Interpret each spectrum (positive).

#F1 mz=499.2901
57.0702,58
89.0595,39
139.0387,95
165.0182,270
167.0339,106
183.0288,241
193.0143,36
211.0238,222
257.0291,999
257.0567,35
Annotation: Candidate ion formulas, none certain: C26H43O9+ 0.74. Under C26H43O9+: main product ions: 257.0291 C10H9O8+, 211.0238 C9H7O6+, 183.0288 C8H7O5+, 167.0339 C8H7O4+, 165.0182 C8H5O4+, 139.0387 C7H7O3+, 57.0702 C4H9+. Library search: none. RT 8.7 min.

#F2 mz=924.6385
57.0704,651 <C4H9+>
71.0859,740 <C5H11+>
83.0857,148 <C6H11+>
85.1013,999 <C6H13+>
89.0599,474 <C4H9O2+>
99.1164,66 <C7H15+>
117.0911,95 <C6H13O2+>
125.0000,271 <C2H6O4P+>
133.0859,257 <C6H13O3+>
169.0259,163 <C4H10O5P+>
Annotation: Tentatively CCCCCCCCCCOCCOCCOCCOCCOCCOCCOP(=O)(O)OCCOCCOCCOCCOCCOCCOCCCCCCCCCC or a related isomer (C44H91O16P, [M+NH4]+). Confidence 0.53. RT 8.2 min.
Possible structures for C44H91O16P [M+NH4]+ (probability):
- 0.53 CCCCCCCCCCOCCOCCOCCOCCOCCOCCOP(=O)(O)OCCOCCOCCOCCOCCOCCOCCCCCCCCCC
- 0.47 none of these

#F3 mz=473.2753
57.0705,260 <C4H9+>
69.0339,169 <C4H5O+>
113.0234,999 <C5H5O3+>
157.0132,84 <C6H5O5+>
159.0291,248 <C6H7O5+>
169.0863,254 <C9H13O3+>
185.0081,173 <C7H5O6+>
203.0190,289 <C7H7O7+>
231.0140,418 <C8H7O8+>
315.1432,115 <C15H23O7+>
Annotation: C24H41O9+; most likely C24H40O9 as [M+H]+. No structure assigned. Likely class: Carboxylic acids and derivatives. Confidence 0.81. RT 7.9 min.
Possible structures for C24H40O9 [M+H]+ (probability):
- 0.15 tetrabutyl oxolane-2,3,4,5-tetracarboxylate, CCCCOC(=O)C1OC(C(=O)OCCCC)C(C(=O)OCCCC)C1C(=O)OCCCC
- 0.13 tetrakis(2-methylpropyl) oxolane-2,3,4,5-tetracarboxylate, CC(C)COC(=O)C1OC(C(=O)OCC(C)C)C(C(=O)OCC(C)C)C1C(=O)OCC(C)C
- 0.72 none of these

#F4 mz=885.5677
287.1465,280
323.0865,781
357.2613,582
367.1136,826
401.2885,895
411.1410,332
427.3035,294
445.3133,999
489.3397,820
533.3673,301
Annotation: Formula: undetermined. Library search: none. RT 8.4 min.

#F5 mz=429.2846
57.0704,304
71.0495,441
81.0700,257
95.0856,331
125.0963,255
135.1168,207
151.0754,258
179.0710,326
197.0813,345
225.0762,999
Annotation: Small ions: 135.1168 C10H15+, 125.0963 C8H13O+, 95.0856 C7H11+, 81.0700 C6H9+, 71.0495 C4H7O+, 57.0704 C4H9+. Formula: undetermined. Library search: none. RT 7.7 min.

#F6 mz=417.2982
57.0703,109 <C4H9+>
81.0699,113 <C6H9+>
95.0858,218 <C7H11+>
109.1014,96 <C8H13+>
175.1094,224
191.1044,109
205.1196,96
245.1882,114
304.2008,499
417.2986,999 <C26H41O4+ precursor>
Annotation: Tentative composition C26H41O4+. A better scan would help confirm this. Confidence 0.77. RT 7.7 min.
Possible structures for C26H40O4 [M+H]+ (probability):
- 0.06 CC(=CCCCCC(C)C(=O)O)CCCC1(C)CCc2c(C)c(O)c(C)c(C)c2O1
- 0.04 CC(=CCCC(C)CCCC1(C)CCc2c(C)c(O)c(C)c(C)c2O1)CCC(=O)O (in silico)
- 0.90 none of these

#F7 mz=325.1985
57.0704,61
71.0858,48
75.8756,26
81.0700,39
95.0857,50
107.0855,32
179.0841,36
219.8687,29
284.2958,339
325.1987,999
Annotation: Tentative composition C16H30NaO5+. This ion alone may not settle the call. RT 8.4 min.

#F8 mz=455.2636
57.0704,182 <C4H9+>
151.0755,144 <C9H11O2+>
177.0548,779 <C10H9O3+>
179.0704,344 <C10H11O3+>
195.0657,170 <C10H11O4+>
205.0497,262 <C11H9O4+>
207.0654,239 <C11H11O4+>
223.0605,959 <C11H11O5+>
251.0553,999
269.0659,349 <C12H13O7+>
Annotation: Tentative composition C24H39O8+. Confidence 0.50. RT 8.3 min.

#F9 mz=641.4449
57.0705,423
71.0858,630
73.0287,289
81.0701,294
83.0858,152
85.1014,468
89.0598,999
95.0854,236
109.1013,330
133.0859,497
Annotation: Small ions: 133.0859 C6H13O3+, 109.1013 C8H13+, 95.0854 C7H11+, 89.0598 C4H9O2+, 85.1014 C6H13+, 83.0858 C6H11+, 81.0701 C6H9+, 73.0287 C3H5O2+, 71.0858 C5H11+, 57.0705 C4H9+. Often a marker: 133.0859 (polyethylene glycol unit), 89.0598 (polyethylene glycol unit); isomers are possible. Candidate ion formulas, none certain: C32H65O12+ 0.42. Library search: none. RT 7.6 min.

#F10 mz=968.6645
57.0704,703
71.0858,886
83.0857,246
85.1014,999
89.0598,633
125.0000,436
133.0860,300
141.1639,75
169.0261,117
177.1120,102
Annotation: Small ions: 141.1639 C10H21+, 133.0860 C6H13O3+, 89.0598 C4H9O2+, 85.1014 C6H13+, 83.0857 C6H11+, 71.0858 C5H11+, 57.0704 C4H9+. Often a marker: 133.0860 (polyethylene glycol unit), 89.0598 (polyethylene glycol unit); isomers are possible. Formula: undetermined. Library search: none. RT 8.2 min.

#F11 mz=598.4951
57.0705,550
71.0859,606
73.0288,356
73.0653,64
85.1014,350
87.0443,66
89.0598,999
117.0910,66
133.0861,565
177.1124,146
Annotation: Small ions: 133.0861 C6H13O3+, 117.0910 C6H13O2+, 89.0598 C4H9O2+, 87.0443 C4H7O2+, 85.1014 C6H13+, 73.0653 C4H9O+, 73.0288 C3H5O2+, 71.0859 C5H11+, 57.0705 C4H9+. Often a marker: 133.0861 (polyethylene glycol unit), 89.0598 (polyethylene glycol unit); isomers are possible. Formula: undetermined. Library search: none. RT 7.7 min.

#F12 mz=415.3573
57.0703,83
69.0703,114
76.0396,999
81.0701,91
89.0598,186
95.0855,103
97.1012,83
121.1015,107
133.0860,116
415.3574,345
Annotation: Ion formula C28H47O2+; adduct and structure open. A better scan would help confirm this. Much of the strong signal is not assigned to this ion. RT 8.9 min.

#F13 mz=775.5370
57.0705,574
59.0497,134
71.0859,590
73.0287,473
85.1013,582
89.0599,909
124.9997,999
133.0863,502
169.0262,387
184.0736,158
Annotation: Small ions: 133.0863 C6H13O3+, 89.0599 C4H9O2+, 85.1013 C6H13+, 73.0287 C3H5O2+, 71.0859 C5H11+, 59.0497 C3H7O+, 57.0705 C4H9+. Often a marker: 133.0863 (polyethylene glycol unit), 89.0599 (polyethylene glycol unit); isomers are possible. Formula: undetermined. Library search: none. RT 7.7 min.

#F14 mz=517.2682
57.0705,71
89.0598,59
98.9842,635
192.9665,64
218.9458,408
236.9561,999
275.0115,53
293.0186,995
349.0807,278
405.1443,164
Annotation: Small ions: 89.0598 C4H9O2+, 57.0705 C4H9+. Candidate ion formulas, none certain: C22H47O9P2+ 0.27. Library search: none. RT 7.5 min.

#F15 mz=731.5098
57.0704,654 <C4H9+>
71.0858,766 <C5H11+>
83.0858,80 <C6H11+>
85.1014,999 <C6H13+>
89.0598,582 <C4H9O2+>
124.9997,263 <C2H6O4P+>
133.0860,197 <C6H13O3+>
141.1640,83 <C10H21+>
169.0271,65 <C4H10O5P+>
447.3449,66
Annotation: Tentatively CCCCCCCCCCOCCOCCOCCOCCOP(=O)(O)OCCOCCOCCOCCOCCCCCCCCCC or a related isomer (C36H75O12P, [M+H]+). Confidence 0.63. RT 8.7 min.
Possible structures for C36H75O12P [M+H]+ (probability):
- 0.63 CCCCCCCCCCOCCOCCOCCOCCOP(=O)(O)OCCOCCOCCOCCOCCCCCCCCCC
- 0.37 none of these

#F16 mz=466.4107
57.0705,353 <C4H9+>
59.0496,84 <C3H7O+>
71.0859,458 <C5H11+>
85.1014,357 <C6H13+>
89.0598,999
98.9842,117
133.0861,462
177.1124,80
187.0369,122
239.1498,148 <C10H23O6+>
Annotation: Tentatively CCCCCCCCCCCCCCCOCCOCCOCCOCCOCCO or a related isomer (C25H52O6, [M+NH4]+). Confidence 0.50. RT 8.3 min.
Possible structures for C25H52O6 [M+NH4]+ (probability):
- 0.29 CCCCCCCCCCCCCCCOCCOCCOCCOCCOCCO
- 0.03 CC(C)CCCC(C)CCCC(C)CCOCCOCCOCCOCCOCCO
- 0.68 none of these

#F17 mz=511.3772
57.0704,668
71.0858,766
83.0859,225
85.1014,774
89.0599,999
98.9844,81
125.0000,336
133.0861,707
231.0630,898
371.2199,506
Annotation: Small ions: 133.0861 C6H13O3+, 89.0599 C4H9O2+, 85.1014 C6H13+, 83.0859 C6H11+, 71.0858 C5H11+, 57.0704 C4H9+. Often a marker: 133.0861 (polyethylene glycol unit), 89.0599 (polyethylene glycol unit); isomers are possible. Formula: undetermined. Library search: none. RT 8.1 min.

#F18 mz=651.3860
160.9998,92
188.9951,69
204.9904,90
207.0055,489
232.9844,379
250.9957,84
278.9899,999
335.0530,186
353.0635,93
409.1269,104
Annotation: Candidate ion formulas, none certain: C37H56NaO8+ 0.22. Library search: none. RT 8.7 min.

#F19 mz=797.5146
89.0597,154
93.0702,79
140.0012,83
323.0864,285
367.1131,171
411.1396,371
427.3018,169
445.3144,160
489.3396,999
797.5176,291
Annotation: Small ions: 93.0702 C7H9+, 89.0597 C4H9O2+. Often a marker: 89.0597 (polyethylene glycol unit); isomers are possible. Formula: undetermined. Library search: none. RT 8.2 min.

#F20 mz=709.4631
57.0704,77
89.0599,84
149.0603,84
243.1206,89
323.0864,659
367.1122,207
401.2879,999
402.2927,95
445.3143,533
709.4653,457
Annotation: Small ions: 89.0599 C4H9O2+, 57.0704 C4H9+. Formula: undetermined. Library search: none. RT 8.2 min.

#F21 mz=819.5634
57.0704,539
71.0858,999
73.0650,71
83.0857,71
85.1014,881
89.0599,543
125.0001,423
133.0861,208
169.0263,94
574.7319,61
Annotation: Small ions: 133.0861 C6H13O3+, 89.0599 C4H9O2+, 85.1014 C6H13+, 83.0857 C6H11+, 73.0650 C4H9O+, 71.0858 C5H11+, 57.0704 C4H9+. Often a marker: 133.0861 (polyethylene glycol unit), 89.0599 (polyethylene glycol unit); isomers are possible. Formula: undetermined. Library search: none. RT 8.1 min.

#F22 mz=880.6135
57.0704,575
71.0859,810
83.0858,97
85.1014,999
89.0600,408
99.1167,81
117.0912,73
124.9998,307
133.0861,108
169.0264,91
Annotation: Small ions: 133.0861 C6H13O3+, 117.0912 C6H13O2+, 99.1167 C7H15+, 89.0600 C4H9O2+, 85.1014 C6H13+, 83.0858 C6H11+, 71.0859 C5H11+, 57.0704 C4H9+. Often a marker: 89.0600 (polyethylene glycol unit); isomers are possible. Formula: undetermined. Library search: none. RT 8.2 min.

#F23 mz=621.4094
57.0705,118 <C4H9+>
71.0858,306 <C5H11+>
81.0701,97 <C6H9+>
85.1013,146 <C6H13+>
89.0598,282 <C4H9O2+>
95.0860,97 <C7H11+>
323.0872,428
401.2878,999 <C20H42NaO6+>
481.2536,293 <C20H43NaO9P+>
621.4124,530 <C30H63NaO9P+ precursor>
Annotation: C30H63NaO9P+; most likely C30H63O9P as [M+Na]+. No structure assigned. This ion alone may not settle the call. Confidence 0.75. RT 7.8 min.

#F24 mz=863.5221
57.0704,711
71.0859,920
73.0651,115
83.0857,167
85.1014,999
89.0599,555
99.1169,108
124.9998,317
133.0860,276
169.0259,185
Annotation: Small ions: 133.0860 C6H13O3+, 99.1169 C7H15+, 89.0599 C4H9O2+, 85.1014 C6H13+, 83.0857 C6H11+, 73.0651 C4H9O+, 71.0859 C5H11+, 57.0704 C4H9+. Often a marker: 133.0860 (polyethylene glycol unit), 89.0599 (polyethylene glycol unit); isomers are possible. Formula: undetermined. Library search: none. RT 8.4 min.

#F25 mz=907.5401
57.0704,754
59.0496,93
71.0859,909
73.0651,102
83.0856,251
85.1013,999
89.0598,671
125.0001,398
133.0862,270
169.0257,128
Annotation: Small ions: 133.0862 C6H13O3+, 89.0598 C4H9O2+, 85.1013 C6H13+, 83.0856 C6H11+, 73.0651 C4H9O+, 71.0859 C5H11+, 59.0496 C3H7O+, 57.0704 C4H9+. Often a marker: 133.0862 (polyethylene glycol unit), 89.0598 (polyethylene glycol unit); isomers are possible. Formula: undetermined. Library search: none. RT 8.1 min.

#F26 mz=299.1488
57.0704,157 <C4H9+>
71.0495,999 <C4H7O+>
107.0856,149 <C8H11+>
125.0962,778 <C8H13O+>
135.0809,89 <C9H11O+>
151.0754,851 <C9H11O2+>
179.0704,860 <C10H11O3+>
197.0811,547 <C10H13O4+>
207.0656,221
225.0760,870 <C11H13O5+ (loss of C4H10O)>
Annotation: C15H23O6+; most likely C15H22O6 as [M+H]+. No structure assigned. Confidence 0.81. RT 7.7 min.

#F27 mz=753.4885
89.0598,81 <C4H9O2+>
323.0878,293
357.2641,87 <C20H37O5+>
367.1117,553
383.2764,276 <C20H40NaO5+>
401.2881,282
427.3043,75 <C22H44NaO6+>
445.3137,999 <C22H46NaO7+>
489.3400,108
753.4899,407 <C36H75NaO12P+ precursor>
Annotation: Tentatively CCCCCCCCCCOCCOCCOCCOCCOP(=O)(O)OCCOCCOCCOCCOCCCCCCCCCC or a related isomer (C36H75O12P, [M+Na]+). This ion alone may not settle the call. Confidence 0.56. RT 8.2 min.

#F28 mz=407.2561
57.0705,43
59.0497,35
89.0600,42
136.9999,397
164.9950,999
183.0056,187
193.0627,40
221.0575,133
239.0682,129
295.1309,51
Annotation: Candidate ion formulas, none certain: C20H40O6P+ 0.51. The first would be C20H39O6P as [M+H]+. Under C20H40O6P+: fragments: 295.1309 C12H24O6P+, 239.0682 C8H16O6P+, 221.0575 C8H14O5P+, 193.0627 C7H14O4P+, 183.0056 C4H8O6P+, 164.9950 C4H6O5P+, 136.9999 C3H6O4P+, 89.0600 C4H9O2+, 57.0705 C4H9+. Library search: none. RT 8.4 min.

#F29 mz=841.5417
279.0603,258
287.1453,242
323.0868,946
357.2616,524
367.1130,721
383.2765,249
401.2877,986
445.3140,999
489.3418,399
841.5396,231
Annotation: Formula: undetermined. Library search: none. RT 8.4 min.

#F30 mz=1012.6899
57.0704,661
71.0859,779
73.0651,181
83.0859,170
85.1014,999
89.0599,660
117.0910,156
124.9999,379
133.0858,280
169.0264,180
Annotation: Small ions: 117.0910 C6H13O2+, 89.0599 C4H9O2+, 85.1014 C6H13+, 83.0859 C6H11+, 73.0651 C4H9O+, 71.0859 C5H11+, 57.0704 C4H9+. Often a marker: 89.0599 (polyethylene glycol unit); isomers are possible. Formula: undetermined. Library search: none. RT 8.3 min.

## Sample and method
Instrument: Q Exactive
Method: C18 RP-UHPLC Q Exactive positive
Run type: blank
Project: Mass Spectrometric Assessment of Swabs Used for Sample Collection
